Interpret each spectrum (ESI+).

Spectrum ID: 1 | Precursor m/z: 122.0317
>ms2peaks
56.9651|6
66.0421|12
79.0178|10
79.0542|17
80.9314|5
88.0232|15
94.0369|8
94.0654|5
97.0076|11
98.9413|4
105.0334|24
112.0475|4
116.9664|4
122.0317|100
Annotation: Mass differences fit CO to 94.0369. No confident formula. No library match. RT 10.3 min.

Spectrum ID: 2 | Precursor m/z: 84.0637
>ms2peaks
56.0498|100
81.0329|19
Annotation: Likely formula C4H6N2 ([M+H]+, ion C4H7N2+). What was isolated is the M+1 isotope of that ion. (p = 0.75). RT 10.3 min.

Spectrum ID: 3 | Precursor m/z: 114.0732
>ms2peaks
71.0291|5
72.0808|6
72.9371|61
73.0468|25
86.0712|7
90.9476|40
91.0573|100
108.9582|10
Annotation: No confident formula. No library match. RT 10.3 min.

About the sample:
Organism or sample type: Homo sapiens
Run details: method: LC-MS/MS positive, data-dependent MS2 setting IE1; material: plasma (reference material SRM 1950)
Data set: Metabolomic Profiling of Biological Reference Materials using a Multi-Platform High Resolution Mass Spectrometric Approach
